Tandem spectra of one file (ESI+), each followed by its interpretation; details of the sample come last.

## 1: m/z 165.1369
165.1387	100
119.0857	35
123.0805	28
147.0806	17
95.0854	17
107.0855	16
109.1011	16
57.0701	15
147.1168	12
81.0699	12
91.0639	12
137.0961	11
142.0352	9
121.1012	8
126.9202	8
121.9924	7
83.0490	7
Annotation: Low-mass fragments fit 121.1012 C9H13+, 119.0857 C9H11+, 109.1011 C8H13+, 107.0855 C8H11+, 95.0854 C7H11+, 81.0699 C6H9+, 57.0701 C4H9+. tR 2568 s.

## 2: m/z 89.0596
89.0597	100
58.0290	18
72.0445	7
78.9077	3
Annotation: Best ion formula, uncertain: C4H9O2+. tR 2569 s.

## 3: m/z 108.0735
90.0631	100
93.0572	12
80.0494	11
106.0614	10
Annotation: Best ion formula, uncertain: C4H11O3+. The selected precursor is its M+1 isotope peak. tR 2570 s.

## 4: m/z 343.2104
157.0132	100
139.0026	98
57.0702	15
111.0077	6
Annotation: Tentatively tributyl (Z)-prop-1-ene-1,2,3-tricarboxylate, CCCCOC(=O)C=C(CC(=O)OCCCC)C(=O)OCCCC or a related isomer (C18H30O6, [M+H]+). Likely class: Carboxylic acids and derivatives. Confidence 0.53. tR 2570 s.
Annotated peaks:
  57.0702 = C4H9+
  111.0077 = C5H3O3+
  157.0132 = C6H5O5+

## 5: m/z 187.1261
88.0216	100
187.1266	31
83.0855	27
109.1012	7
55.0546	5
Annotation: Likely 3-cyclohexyl-1,1-dimethylthiourea, CN(C)C(=S)NC1CCCCC1 (C9H18N2S, [M+H]+). Confidence 0.74. tR 2571 s.
Annotated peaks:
  55.0546 = C4H7+
  83.0855 = C6H11+ (piece *C1CCCCC1)
  88.0216 = C3H6NS+ loss of C6H13N
  109.1012 = C8H13+ loss of CH6N2S
  187.1266 = C9H19N2S+ precursor
Ranked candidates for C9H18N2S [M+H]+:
  3-cyclohexyl-1,1-dimethylthiourea, CN(C)C(=S)NC1CCCCC1 74%
  none of these 26%

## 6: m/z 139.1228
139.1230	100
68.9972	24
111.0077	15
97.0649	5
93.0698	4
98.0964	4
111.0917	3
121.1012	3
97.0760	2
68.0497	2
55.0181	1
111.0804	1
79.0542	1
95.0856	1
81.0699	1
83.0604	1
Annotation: Best ion formula, uncertain: C8H15N2+. The spectrum may be mixed. tR 2571 s.

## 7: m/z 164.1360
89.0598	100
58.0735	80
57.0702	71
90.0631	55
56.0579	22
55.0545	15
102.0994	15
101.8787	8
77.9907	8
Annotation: Unassigned. tR 2572 s.

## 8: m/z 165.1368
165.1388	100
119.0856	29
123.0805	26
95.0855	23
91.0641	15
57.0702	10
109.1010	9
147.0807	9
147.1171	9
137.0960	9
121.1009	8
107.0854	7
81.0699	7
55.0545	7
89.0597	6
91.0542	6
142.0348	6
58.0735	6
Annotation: Best ion formula, uncertain: C10H17N2+. Confidence 0.75. tR 2576 s.
Annotated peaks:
  55.0545 = C4H7+
  57.0702 = C4H9+
  81.0699 = C6H9+ loss of C4H8N2
  91.0542 = C7H7+ loss of C3H10N2
  95.0855 = C7H11+ loss of C3H6N2
  107.0854 = C8H11+ loss of C2H6N2
  109.1010 = C8H13+ loss of C2H4N2
  119.0856 = C9H11+ loss of CH6N2
  121.1009 = C9H13+ loss of CH4N2
  165.1388 = C10H17N2+ precursor
Ranked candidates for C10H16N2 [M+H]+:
  2,4,4-trimethyl-3-methylidene-5H-diazocine, C=C1N(C)N=CC=CCC1(C)C 6%
  2,4,4-trimethyl-3-methylidene-1H-diazocine, C=C1N(C)NC=CC=CC1(C)C 4%
  4,6,7-trimethyl-3a,4,7,7a-tetrahydro-1H-benzimidazole, CC1=CC(C)C2N=CNC2C1C 3%
  none of these 87%

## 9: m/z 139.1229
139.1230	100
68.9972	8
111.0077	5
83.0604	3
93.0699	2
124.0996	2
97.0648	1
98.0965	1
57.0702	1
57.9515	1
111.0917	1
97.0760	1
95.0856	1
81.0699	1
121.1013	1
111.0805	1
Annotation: Best ion formula, uncertain: C8H15N2+. tR 2578 s.

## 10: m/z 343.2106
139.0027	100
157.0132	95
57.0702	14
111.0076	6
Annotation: Tentatively tributyl (Z)-prop-1-ene-1,2,3-tricarboxylate, CCCCOC(=O)C=C(CC(=O)OCCCC)C(=O)OCCCC or a related isomer (C18H30O6, [M+H]+). Likely class: Carboxylic acids and derivatives. Confidence 0.53. tR 2578 s.
Annotated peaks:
  57.0702 = C4H9+
  111.0076 = C5H3O3+
  157.0132 = C6H5O5+

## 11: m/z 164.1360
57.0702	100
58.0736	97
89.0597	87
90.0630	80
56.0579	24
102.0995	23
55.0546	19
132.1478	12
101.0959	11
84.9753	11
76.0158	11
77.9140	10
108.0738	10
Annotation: Mass differences fit C4H8 to 108.0738. tR 2579 s.

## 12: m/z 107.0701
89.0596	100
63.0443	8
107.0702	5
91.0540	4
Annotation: Likely Diethylene glycol, OCCOCCO (C4H10O3, [M+H]+). Likely class: Organooxygen compounds. Confidence 0.71. tR 2582 s.
Annotated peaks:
  63.0443 = C2H7O2+ loss of C2H4O
  89.0596 = C4H9O2+ loss of H2O
  107.0702 = C4H11O3+ precursor
Ranked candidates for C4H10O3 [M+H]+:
  Diethylene glycol, OCCOCCO 71%
  none of these 29%

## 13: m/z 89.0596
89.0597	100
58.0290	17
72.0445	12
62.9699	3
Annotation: Best ion formula, uncertain: C4H9O2+. tR 2584 s.

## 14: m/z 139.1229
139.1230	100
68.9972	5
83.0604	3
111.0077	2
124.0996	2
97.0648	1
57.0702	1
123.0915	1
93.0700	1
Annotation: Best ion formula, uncertain: C8H15N2+. tR 2584 s.

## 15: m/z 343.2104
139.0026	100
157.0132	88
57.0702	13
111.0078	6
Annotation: Tentatively tributyl (Z)-prop-1-ene-1,2,3-tricarboxylate, CCCCOC(=O)C=C(CC(=O)OCCCC)C(=O)OCCCC or a related isomer (C18H30O6, [M+H]+). Likely class: Carboxylic acids and derivatives. Confidence 0.53. tR 2585 s.
Annotated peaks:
  57.0702 = C4H9+
  111.0078 = C5H3O3+
  157.0132 = C6H5O5+

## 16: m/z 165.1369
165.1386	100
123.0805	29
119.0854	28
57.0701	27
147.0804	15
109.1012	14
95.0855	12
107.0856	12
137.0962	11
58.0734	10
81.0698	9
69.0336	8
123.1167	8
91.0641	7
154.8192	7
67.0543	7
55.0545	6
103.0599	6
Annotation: Low-mass fragments fit 123.1167 C9H15+, 119.0854 C9H11+, 109.1012 C8H13+, 107.0856 C8H11+, 95.0855 C7H11+, 81.0698 C6H9+, 67.0543 C5H7+, 57.0701 C4H9+, 55.0545 C4H7+. tR 2586 s.

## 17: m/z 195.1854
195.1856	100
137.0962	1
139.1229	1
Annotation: The ion is C12H23N2+. A better scan would help confirm this. tR 2587 s.

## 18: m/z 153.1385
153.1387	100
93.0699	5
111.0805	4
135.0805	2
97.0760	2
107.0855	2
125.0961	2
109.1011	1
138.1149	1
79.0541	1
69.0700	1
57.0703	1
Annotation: Best ion formula, uncertain: C9H17N2+. A better scan would help confirm this. Confidence 0.88. tR 2588 s.
Annotated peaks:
  57.0703 = C4H9+ loss of C5H8N2
  69.0700 = C5H9+ loss of C4H8N2
  79.0541 = C6H7+ loss of C3H10N2
  93.0699 = C7H9+ loss of C2H8N2
  97.0760 = C5H9N2+ loss of C4H8
  107.0855 = C8H11+ loss of CH6N2
  109.1011 = C8H13+ loss of CH4N2
  153.1387 = C9H17N2+ precursor

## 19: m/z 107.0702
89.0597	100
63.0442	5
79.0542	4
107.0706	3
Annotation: Likely Diethylene glycol, OCCOCCO (C4H10O3, [M+H]+). Likely class: Organooxygen compounds. Confidence 0.71. tR 2589 s.
Annotated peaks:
  63.0442 = C2H7O2+ loss of C2H4O
  89.0597 = C4H9O2+ loss of H2O
  107.0706 = C4H11O3+ precursor
Ranked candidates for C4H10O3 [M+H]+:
  Diethylene glycol, OCCOCCO 71%
  none of these 29%

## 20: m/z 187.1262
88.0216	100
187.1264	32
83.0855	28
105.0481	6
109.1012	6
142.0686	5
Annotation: Likely 3-cyclohexyl-1,1-dimethylthiourea, CN(C)C(=S)NC1CCCCC1 (C9H18N2S, [M+H]+). Confidence 0.74. tR 2591 s.
Annotated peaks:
  83.0855 = C6H11+ (piece *C1CCCCC1)
  88.0216 = C3H6NS+ loss of C6H13N
  105.0481 = C3H9N2S+ loss of C6H10
  109.1012 = C8H13+ loss of CH6N2S
  142.0686 = C7H12NS+ loss of C2H7N
  187.1264 = C9H19N2S+ precursor
Ranked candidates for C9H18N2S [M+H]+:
  3-cyclohexyl-1,1-dimethylthiourea, CN(C)C(=S)NC1CCCCC1 74%
  none of these 26%

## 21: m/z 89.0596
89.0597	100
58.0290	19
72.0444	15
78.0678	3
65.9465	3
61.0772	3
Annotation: Best ion formula, uncertain: C4H9O2+. This ion alone may not settle the call. tR 2591 s.

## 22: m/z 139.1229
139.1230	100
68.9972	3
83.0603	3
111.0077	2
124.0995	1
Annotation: Best ion formula, uncertain: C8H15N2+. tR 2592 s.

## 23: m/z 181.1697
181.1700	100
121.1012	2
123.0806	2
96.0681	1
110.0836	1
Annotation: Best ion formula, uncertain: C11H21N2+. Confidence 0.87. tR 2592 s.
Annotated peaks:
  121.1012 = C9H13+ loss of C2H8N2
  181.1700 = C11H21N2+ precursor

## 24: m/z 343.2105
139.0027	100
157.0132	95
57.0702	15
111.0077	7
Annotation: Tentatively tributyl (Z)-prop-1-ene-1,2,3-tricarboxylate, CCCCOC(=O)C=C(CC(=O)OCCCC)C(=O)OCCCC or a related isomer (C18H30O6, [M+H]+). Likely class: Carboxylic acids and derivatives. Confidence 0.53. tR 2593 s.
Annotated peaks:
  57.0702 = C4H9+
  111.0077 = C5H3O3+
  157.0132 = C6H5O5+

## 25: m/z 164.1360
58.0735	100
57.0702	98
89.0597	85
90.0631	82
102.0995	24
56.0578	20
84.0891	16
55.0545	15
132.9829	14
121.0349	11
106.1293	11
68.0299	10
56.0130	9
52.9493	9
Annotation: Unassigned. tR 2594 s.

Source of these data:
Source: Mus musculus
Mass spectrometer: Thermo Exactive Plus Orbitrap
Time: 9 h
Method: HILIC, positive mode
Material: bone marrow-derived macrophages
Genotype: wild type
Treatment: medium control (no LPS, complete medium)
Sample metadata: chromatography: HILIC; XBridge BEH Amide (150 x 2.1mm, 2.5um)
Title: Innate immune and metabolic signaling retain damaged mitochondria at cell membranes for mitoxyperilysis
